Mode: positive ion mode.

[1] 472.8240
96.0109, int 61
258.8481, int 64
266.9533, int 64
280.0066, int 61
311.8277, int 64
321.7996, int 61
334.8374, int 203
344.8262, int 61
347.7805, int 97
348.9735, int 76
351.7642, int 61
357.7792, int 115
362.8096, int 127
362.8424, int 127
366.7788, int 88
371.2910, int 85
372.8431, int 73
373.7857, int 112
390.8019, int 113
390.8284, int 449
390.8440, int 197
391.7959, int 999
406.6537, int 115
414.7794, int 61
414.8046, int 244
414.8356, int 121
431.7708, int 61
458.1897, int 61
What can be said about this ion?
Likely inorganic or metal-containing ion. Retention time: 16.6 min.

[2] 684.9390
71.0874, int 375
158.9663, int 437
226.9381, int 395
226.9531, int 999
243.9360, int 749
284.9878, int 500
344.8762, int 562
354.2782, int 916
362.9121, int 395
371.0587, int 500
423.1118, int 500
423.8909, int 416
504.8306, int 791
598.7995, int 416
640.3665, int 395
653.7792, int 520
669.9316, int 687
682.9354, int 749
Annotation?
Likely inorganic or metal-containing ion. Retention time: 16.5 min.

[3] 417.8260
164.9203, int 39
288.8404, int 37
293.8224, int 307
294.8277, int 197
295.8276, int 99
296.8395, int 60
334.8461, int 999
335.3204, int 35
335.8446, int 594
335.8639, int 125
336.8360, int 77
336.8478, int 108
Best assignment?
Likely inorganic or metal-containing ion. Retention time: 16.6 min.

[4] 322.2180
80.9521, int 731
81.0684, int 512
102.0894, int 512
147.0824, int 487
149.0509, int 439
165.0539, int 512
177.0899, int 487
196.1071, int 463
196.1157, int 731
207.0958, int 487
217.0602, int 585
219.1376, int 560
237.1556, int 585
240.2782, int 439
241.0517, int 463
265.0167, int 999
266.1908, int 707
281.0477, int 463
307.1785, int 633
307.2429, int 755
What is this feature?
Likely siloxane background ion. This scan alone may not settle the call. Retention time: 12.8 min.

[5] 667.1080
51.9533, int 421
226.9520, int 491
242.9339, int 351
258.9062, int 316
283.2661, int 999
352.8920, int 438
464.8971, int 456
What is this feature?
Likely inorganic or metal-containing ion. Retention time: 16.5 min.

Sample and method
Source given for the study: cover crops
Preparation in this study: Root exudates analyzed by UPLC coupled to Xevo G2-XS Q-TOF mass spectrometer in fast DDA mode.
Study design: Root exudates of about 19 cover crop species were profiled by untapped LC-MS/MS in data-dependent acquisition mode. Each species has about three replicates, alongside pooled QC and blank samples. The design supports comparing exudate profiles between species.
Material: root exudate
Data set: CoverCrop RootExudates LCMS/MS DDA
